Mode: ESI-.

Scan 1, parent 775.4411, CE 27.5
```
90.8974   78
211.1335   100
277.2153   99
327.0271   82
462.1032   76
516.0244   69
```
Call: A weak lead: PI 30:3, C39H69O13P, [M-H]-.

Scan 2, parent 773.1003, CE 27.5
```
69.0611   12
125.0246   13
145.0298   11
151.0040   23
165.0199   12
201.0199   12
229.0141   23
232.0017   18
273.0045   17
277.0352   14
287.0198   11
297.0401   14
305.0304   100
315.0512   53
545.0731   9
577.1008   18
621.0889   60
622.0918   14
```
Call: Tentative composition C37H25O19-.

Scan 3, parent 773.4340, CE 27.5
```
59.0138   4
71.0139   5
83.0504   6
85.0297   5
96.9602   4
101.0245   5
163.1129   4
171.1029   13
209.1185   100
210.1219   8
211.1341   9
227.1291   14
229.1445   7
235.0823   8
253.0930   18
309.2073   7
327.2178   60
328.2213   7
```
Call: Tentative composition C39H65O15-.

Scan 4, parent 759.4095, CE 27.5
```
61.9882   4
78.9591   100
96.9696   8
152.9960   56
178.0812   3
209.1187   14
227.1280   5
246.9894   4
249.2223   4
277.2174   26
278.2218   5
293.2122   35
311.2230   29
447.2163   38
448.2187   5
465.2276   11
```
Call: Fragments: 447.2163 C21H36O8P-, 293.2122 C18H29O3-, 152.9960 C3H6O5P-, 78.9591 O3P-. Tentative composition C38H64O13P-.

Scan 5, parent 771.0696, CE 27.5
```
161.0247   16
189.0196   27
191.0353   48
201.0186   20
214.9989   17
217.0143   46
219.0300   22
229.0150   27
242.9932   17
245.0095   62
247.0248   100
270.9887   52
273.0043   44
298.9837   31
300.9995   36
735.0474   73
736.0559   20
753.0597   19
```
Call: Peaks explained: 735.0474 C33H19O20-, 247.0248 C12H7O6-, 191.0353 C10H7O4-. Ion C33H23O22-, likely [M-H]- of C33H24O22; structure open. Class: Tannins.

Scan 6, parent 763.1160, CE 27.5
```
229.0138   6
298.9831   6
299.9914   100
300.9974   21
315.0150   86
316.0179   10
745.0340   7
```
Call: Tentative composition C36H27O19-.

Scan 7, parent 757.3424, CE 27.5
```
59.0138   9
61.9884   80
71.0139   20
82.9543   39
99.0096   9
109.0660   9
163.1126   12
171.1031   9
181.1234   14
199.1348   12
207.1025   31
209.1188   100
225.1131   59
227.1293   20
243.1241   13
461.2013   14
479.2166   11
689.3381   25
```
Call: Tentative composition C34H58ClO16-.

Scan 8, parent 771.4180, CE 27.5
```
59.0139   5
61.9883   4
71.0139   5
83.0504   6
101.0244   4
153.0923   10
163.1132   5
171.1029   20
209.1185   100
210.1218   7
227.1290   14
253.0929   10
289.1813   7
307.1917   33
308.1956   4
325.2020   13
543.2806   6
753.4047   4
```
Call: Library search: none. No formula scored well. By mass alone: 171.1029 C9H15O3-, 153.0923 C9H13O2-, 83.0504 C5H7O-.

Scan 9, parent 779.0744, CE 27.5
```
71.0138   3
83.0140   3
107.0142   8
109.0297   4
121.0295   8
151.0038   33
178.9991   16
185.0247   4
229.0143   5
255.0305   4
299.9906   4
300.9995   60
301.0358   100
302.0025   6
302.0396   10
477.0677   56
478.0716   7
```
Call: Main product ions: 301.0358 C15H9O7-, 121.0295 C7H5O2-. Tentative composition C35H23O21-.

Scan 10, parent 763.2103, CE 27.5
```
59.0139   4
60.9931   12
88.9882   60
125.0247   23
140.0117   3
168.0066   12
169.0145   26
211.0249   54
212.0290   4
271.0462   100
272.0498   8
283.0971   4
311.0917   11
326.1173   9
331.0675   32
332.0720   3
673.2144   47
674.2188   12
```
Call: Fragment formulas: 271.0462 C11H11O8-, 211.0249 C9H7O6-, 88.9882 C2HO4-. Tentative composition C35H39O19-.

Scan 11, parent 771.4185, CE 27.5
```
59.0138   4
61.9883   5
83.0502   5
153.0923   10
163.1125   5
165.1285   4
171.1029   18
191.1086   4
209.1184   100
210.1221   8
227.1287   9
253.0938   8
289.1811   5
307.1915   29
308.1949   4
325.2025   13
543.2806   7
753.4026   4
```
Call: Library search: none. No formula scored well. By mass alone: 171.1029 C9H15O3-, 153.0923 C9H13O2-.

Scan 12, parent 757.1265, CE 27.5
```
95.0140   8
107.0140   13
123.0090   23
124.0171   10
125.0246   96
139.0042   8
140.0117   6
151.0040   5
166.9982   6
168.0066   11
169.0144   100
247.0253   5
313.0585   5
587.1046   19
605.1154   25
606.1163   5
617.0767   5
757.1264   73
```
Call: [M-H]- of C34H30O20; a weak lead is COc1cc(OC2OC(COC(=O)c3cc(O)c(O)c(O)c3)C(O)C(OC(=O)c3cc(O)c(O)c(O)c3)C2OC(=O)c2cc(O)c(O)c(O)c2)ccc1O or something close to it.
Chance of each structure for C34H30O20 [M-H]-: 0.35 COc1cc(OC2OC(COC(=O)c3cc(O)c(O)c(O)c3)C(O)C(OC(=O)c3cc(O)c(O)c(O)c3)C2OC(=O)c2cc(O)c(O)c(O)c2)ccc1O | 0.65 other

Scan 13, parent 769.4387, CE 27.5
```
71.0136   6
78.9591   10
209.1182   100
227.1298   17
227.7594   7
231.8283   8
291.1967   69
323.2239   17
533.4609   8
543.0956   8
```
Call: Fragment formulas: 291.1967 C18H27O3-, 209.1182 C12H17O3-. Tentative composition C40H65O14-.

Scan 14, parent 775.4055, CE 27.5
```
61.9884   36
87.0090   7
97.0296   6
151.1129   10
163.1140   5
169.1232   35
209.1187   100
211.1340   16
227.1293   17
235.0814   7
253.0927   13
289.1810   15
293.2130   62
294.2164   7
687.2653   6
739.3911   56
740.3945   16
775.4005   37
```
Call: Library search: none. No formula scored well. By mass alone: 169.1232 C10H17O2-, 151.1129 C10H15O-, 87.0090 C3H3O3-.

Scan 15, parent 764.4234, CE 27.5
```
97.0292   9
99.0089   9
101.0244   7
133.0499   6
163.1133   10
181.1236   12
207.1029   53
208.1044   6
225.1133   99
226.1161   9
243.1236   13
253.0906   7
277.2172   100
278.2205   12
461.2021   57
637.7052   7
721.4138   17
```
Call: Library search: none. No formula scored well. By mass alone: 163.1133 C11H15O-, 99.0089 C4H3O3-, 97.0292 C5H5O2-.

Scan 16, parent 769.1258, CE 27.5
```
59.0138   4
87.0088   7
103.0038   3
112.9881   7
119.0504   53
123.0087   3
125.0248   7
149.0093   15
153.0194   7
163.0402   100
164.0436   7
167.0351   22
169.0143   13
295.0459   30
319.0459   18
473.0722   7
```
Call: Tentative composition C35H29O20-.

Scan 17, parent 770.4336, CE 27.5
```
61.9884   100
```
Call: Tentative composition C39H64NO14-.

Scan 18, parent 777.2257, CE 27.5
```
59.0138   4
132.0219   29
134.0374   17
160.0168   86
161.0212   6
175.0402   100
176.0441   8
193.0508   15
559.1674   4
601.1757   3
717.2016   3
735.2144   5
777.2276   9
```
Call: Fragment formulas: 193.0508 C10H9O4-, 175.0402 C10H7O3-. [M-H]- of C36H42O19; a weak lead is Smilaside a, COc1cc(C=CC(=O)OCC2OC(CO)(OC3OC(COC(C)=O)C(OC(C)=O)C(O)C3O)C(OC(=O)C=Cc3ccc(O)c(OC)c3)C2O)ccc1O or something close to it. Class: Carboxylic acids and derivatives.
Chance of each structure for C36H42O19 [M-H]-: 0.07 COc1cc(C=CC(=O)OCC2OC(CO)(OC3OC(COC(C)=O)C(O)C(O)C3OC(C)=O)C(OC(=O)C=Cc3ccc(O)c(OC)c3)C2O)ccc1O | 0.06 Smilaside a, COc1cc(C=CC(=O)OCC2OC(CO)(OC3OC(COC(C)=O)C(OC(C)=O)C(O)C3O)C(OC(=O)C=Cc3ccc(O)c(OC)c3)C2O)ccc1O | 0.87 other

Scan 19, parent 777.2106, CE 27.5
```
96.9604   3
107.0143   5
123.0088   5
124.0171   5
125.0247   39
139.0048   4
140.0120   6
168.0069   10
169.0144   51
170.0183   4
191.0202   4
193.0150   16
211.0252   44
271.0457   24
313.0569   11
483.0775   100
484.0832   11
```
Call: Fragment formulas: 483.0775 C20H19O14-, 169.0144 C7H5O5-. Tentative composition C32H41O22-.

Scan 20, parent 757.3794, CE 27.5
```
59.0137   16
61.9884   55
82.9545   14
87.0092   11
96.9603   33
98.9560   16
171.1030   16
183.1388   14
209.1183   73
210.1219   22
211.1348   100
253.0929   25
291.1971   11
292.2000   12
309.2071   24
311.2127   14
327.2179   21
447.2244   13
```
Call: Tentative composition C35H62ClO15-.

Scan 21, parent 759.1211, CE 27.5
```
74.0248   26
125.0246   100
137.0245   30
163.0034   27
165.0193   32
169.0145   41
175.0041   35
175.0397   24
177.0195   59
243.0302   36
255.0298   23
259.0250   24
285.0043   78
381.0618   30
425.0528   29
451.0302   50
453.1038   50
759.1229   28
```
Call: Tentative composition C37H27O18-.
Chance of each structure for C37H28O18 [M-H]-: 0.10 O=C(OC1Cc2c(O)cc3c(c2OC1c1cc(O)c(O)c(O)c1)C1c2c(O)cc(O)cc2OC(c2cc(O)c(O)c(O)c2)(O3)C1O)c1cc(O)c(O)c(O)c1 | 0.07 Theacitrin A, O=C1C(O)=CC2(C3Oc4cc(O)cc(O)c4CC3OC(=O)c3cc(O)c(O)c(O)c3)C(=C1O)C(=O)C1(O)C(=O)C=C(C3Oc4cc(O)cc(O)c4CC3O)C12 | 0.83 other

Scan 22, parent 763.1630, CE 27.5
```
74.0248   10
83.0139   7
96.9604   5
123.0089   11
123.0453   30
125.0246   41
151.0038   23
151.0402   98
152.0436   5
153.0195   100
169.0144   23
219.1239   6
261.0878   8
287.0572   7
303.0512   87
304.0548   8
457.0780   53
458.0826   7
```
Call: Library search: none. No formula scored well. By mass alone: 125.0246 C6H5O3-, 123.0453 C7H7O2-, 74.0248 C2H4NO2-.

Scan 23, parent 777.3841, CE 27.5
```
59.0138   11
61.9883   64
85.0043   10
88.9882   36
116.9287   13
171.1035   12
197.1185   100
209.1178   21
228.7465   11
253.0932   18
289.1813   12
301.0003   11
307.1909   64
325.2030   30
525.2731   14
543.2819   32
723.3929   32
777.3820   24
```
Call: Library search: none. No formula scored well. By mass alone: 59.0138 C2H3O2-.

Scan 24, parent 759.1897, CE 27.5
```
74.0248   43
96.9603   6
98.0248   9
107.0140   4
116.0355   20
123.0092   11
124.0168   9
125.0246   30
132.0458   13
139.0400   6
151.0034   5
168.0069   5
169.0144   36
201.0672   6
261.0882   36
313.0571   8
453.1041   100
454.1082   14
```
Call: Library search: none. Ranked ion formulas (unconfirmed): C34H35N2O18- (score 0.23, explains 97%). By mass alone: 125.0246 C6H5O3-, 116.0355 C4H6NO3-, 74.0248 C2H4NO2-.

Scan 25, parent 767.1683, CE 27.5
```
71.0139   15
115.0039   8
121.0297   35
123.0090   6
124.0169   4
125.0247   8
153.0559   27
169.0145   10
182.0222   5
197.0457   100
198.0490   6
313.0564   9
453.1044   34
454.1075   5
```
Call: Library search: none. No formula scored well. By mass alone: 153.0559 C8H9O3-, 125.0247 C6H5O3-, 71.0139 C3H3O2-.

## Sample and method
Source given for the study: Persicaria chinensis
Acquired on: Q Exactive
Title: Reference metabolome of Persicaria chinensis, several tissues, redundant spectra removed
